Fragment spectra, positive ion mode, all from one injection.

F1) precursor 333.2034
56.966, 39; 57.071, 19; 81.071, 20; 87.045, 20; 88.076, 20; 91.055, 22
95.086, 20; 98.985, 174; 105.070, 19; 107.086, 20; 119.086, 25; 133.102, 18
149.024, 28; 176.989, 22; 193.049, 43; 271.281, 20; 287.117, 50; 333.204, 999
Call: Ion formula probably C18H30NaO4+. Estimated probability 0.53. CE 27.5.

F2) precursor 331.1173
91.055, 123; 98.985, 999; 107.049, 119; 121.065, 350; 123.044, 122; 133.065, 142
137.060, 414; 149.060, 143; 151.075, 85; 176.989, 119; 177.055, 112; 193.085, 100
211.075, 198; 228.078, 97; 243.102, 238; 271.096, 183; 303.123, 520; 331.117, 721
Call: Ion formula probably C18H19O6+. Estimated probability 0.87. CE 27.5.
Possible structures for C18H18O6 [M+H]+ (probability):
  2-(6-formyl-2,3-dimethoxyphenyl)-3,4-dimethoxybenzaldehyde, COc1ccc(C=O)c(-c2c(C=O)ccc(OC)c2OC)c1OC, p=14%
  COc1ccc(C2COc3c(C)c(O)c(C)c(O)c3C2=O)c(O)c1, p=7%
  2-(2-formyl-4,5-dimethoxyphenyl)-4,5-dimethoxybenzaldehyde, COc1cc(C=O)c(-c2cc(OC)c(OC)cc2C=O)cc1OC, p=5%
  Colutequinone b, COC1=CC(=O)C(C2COc3cc(OC)ccc3C2)=C(OC)C1=O, p=3%
  not listed, p=71%

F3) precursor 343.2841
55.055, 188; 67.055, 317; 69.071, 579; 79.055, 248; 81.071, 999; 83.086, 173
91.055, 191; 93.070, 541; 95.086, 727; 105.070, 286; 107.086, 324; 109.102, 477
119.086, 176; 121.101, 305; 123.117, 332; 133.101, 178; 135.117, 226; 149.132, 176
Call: C20H39O4+; most likely C20H38O4 as [M+H]+. No structure assigned. Estimated probability 0.77. CE 27.5.

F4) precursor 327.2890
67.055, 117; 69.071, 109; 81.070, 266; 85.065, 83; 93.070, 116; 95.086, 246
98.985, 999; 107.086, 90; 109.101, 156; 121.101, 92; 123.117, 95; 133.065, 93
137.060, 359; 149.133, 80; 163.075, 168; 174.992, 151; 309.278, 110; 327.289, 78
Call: C20H39O3+; most likely C20H38O3 as [M+H]+. No structure assigned. CE 27.5.

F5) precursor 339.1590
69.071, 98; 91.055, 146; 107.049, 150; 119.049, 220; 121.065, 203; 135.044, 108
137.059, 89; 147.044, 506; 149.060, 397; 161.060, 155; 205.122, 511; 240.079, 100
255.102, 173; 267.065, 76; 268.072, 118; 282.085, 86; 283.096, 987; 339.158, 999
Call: Composition C21H23O4+; not identified further. Estimated probability 1.00. CE 27.5.
Possible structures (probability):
  Glyasperin C, COc1c(CC=C(C)C)c(O)cc2c1CC(c1ccc(O)cc1O)CO2 as [M+H-H2O]+, p=30%
  Sandwicensin, COc1ccc2c(c1CC=C(C)C)OC1c3ccc(O)cc3OCC21 as [M+H]+, p=9%
  Orientanol B, COc1cc2c(cc1CC=C(C)C)C1Oc3cc(O)ccc3C1CO2 as [M+H]+, p=3%
  not listed, p=58%

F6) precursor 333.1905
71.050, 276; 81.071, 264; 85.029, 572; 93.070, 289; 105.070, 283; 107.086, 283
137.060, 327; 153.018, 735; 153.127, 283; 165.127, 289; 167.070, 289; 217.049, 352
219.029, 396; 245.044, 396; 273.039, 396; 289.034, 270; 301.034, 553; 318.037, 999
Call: C16H29O7+; most likely C16H28O7 as [M+H]+. No structure assigned. Estimated probability 0.78. CE 27.5.

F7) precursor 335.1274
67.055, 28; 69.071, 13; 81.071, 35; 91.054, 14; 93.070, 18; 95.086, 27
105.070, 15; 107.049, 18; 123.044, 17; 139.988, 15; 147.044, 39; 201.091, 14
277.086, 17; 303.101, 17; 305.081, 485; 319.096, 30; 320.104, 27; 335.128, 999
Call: C21H19O4+; most likely C21H18O4 as [M+H]+. No structure assigned. Estimated probability 0.90. CE 27.5.

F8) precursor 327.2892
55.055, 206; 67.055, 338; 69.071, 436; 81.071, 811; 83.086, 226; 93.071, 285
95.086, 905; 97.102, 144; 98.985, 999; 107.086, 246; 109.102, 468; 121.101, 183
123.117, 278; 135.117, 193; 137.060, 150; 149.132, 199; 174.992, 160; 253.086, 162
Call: C20H39O3+; most likely C20H38O3 as [M+H]+. No structure assigned. Estimated probability 0.85. CE 27.5.

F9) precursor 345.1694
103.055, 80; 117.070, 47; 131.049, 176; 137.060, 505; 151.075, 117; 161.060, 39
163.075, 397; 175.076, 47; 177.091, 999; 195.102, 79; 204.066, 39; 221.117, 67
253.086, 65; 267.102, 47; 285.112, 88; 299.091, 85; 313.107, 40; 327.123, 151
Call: C20H25O5+; most likely C20H24O5 as [M+H]+. No structure assigned. Estimated probability 0.90. CE 27.5.

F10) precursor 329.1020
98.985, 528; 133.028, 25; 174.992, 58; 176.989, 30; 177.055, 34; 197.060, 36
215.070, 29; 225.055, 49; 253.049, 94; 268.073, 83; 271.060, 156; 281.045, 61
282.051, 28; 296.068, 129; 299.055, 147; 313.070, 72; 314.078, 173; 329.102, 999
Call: C18H17O6+; most likely C18H16O6 as [M+H]+. No structure assigned. Estimated probability 0.79. CE 27.5.

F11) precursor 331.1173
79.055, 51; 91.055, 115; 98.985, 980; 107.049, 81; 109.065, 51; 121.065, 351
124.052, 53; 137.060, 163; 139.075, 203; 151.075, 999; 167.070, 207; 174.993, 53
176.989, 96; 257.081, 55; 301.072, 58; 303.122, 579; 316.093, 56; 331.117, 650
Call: Ion formula probably C18H19O6+. Estimated probability 0.80. CE 27.5.

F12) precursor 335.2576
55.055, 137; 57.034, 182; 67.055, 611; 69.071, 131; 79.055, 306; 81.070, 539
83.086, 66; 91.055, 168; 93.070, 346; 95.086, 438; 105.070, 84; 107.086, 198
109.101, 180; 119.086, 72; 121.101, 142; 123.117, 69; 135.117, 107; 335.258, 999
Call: A weak lead: MG 18:3, C21H36O4, [M+H-H2O]+. Estimated probability 0.60. CE 27.5.

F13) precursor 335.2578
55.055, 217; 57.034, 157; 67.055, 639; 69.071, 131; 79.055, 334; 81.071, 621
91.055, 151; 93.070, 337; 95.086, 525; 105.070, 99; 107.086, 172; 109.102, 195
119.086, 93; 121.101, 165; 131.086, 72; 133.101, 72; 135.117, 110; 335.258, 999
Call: A weak lead: MG 18:3, C21H36O4, [M+H-H2O]+. Estimated probability 0.60. CE 27.5.

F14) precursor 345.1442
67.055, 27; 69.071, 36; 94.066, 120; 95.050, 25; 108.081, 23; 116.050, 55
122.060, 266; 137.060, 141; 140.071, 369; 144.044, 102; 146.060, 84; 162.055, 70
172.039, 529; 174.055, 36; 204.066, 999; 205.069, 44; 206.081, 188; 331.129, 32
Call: Candidate ion formulas, none certain: C18H21N2O5+, score 0.78. Top candidate: [M+H]+ of C18H20N2O5. Low-mass fragments fit 140.071 C7H10NO2+, 122.060 C7H8NO+, 116.050 C8H6N+, 94.066 C6H8N+. CE 27.5.

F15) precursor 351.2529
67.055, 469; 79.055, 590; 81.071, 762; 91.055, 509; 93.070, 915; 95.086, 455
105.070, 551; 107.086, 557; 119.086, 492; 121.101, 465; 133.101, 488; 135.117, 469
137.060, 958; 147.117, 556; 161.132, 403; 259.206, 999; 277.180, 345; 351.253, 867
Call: A weak lead: MG 18:4, C21H34O4, [M+H]+. Estimated probability 0.53. CE 27.5.

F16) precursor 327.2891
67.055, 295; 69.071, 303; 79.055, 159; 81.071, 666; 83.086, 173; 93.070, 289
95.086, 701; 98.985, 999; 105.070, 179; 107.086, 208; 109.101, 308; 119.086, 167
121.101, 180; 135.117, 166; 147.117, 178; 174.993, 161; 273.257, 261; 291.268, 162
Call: C20H39O3+; most likely C20H38O3 as [M+H]+. No structure assigned. Estimated probability 0.86. CE 27.5.

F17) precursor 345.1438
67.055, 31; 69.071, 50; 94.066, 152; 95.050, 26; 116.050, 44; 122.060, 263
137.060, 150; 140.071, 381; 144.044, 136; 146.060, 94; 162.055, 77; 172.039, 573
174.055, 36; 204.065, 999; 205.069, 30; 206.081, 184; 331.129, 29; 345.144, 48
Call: Candidate ion formulas, none certain: C18H21N2O5+, score 0.88. Top candidate: [M+H]+ of C18H20N2O5. Low-mass fragments fit 140.071 C7H10NO2+, 122.060 C7H8NO+, 94.066 C6H8N+. CE 27.5.

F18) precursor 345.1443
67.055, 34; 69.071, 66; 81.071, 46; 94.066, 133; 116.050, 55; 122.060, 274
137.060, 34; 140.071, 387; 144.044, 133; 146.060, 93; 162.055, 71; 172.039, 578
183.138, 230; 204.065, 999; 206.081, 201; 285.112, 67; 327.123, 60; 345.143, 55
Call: Candidate ion formulas, none certain: C18H21N2O5+, score 0.76. Top candidate: [M+H]+ of C18H20N2O5. Low-mass fragments fit 140.071 C7H10NO2+, 122.060 C7H8NO+, 116.050 C8H6N+, 94.066 C6H8N+. CE 27.5.

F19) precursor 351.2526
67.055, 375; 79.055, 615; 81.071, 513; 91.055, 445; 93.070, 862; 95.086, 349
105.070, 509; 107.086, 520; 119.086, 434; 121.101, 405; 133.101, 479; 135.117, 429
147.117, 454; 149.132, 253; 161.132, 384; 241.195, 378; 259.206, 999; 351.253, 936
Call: C21H35O4+; most likely C21H34O4 as [M+H]+. No structure assigned. Estimated probability 0.93. CE 27.5.

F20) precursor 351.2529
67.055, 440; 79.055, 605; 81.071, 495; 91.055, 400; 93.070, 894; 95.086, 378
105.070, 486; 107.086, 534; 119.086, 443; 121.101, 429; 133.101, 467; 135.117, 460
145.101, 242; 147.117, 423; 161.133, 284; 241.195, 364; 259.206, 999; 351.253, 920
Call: C21H35O4+; most likely C21H34O4 as [M+H]+. No structure assigned. Estimated probability 0.93. CE 27.5.

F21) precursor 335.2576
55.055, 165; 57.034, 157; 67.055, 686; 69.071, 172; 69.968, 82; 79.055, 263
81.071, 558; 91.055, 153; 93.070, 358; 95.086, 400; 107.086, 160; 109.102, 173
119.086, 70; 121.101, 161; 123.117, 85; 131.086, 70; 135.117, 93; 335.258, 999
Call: A weak lead: MG 18:3, C21H36O4, [M+H-H2O]+. Estimated probability 0.60. CE 27.5.

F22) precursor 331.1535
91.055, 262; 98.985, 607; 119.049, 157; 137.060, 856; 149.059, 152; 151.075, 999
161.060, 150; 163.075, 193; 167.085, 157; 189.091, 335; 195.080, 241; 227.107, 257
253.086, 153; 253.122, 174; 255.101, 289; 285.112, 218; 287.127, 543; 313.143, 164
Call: C19H23O5+; most likely C19H22O5 as [M+H]+. No structure assigned. Estimated probability 0.86. CE 27.5.

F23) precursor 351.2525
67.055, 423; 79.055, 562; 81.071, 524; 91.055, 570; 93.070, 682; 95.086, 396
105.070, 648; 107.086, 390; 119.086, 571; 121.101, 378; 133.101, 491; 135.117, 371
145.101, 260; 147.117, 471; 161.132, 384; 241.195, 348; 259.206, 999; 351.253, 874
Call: A weak lead: MG 18:4, C21H34O4, [M+H]+. Estimated probability 0.69. CE 27.5.

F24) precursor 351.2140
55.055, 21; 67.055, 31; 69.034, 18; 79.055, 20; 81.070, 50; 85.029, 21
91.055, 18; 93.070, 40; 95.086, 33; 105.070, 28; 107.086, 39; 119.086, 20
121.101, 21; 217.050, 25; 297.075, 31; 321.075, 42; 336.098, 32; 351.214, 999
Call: Ion formula probably C18H32NaO5+. The call may need more than this one scan. Estimated probability 0.63. CE 27.5.

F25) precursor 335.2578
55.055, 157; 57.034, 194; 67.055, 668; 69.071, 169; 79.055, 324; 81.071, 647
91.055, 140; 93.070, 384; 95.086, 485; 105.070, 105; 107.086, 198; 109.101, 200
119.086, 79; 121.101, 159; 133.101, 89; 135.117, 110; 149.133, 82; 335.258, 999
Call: A weak lead: MG 18:3, C21H36O4, [M+H-H2O]+. Estimated probability 0.60. CE 27.5.

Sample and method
Organism listed for the study: Lespedeza thunbergii subsp. Formosa
Instrument: Q Exactive
Data set: Reference metabolome of Lespedeza thunbergii subsp. Formosa, several tissues, redundant spectra removed
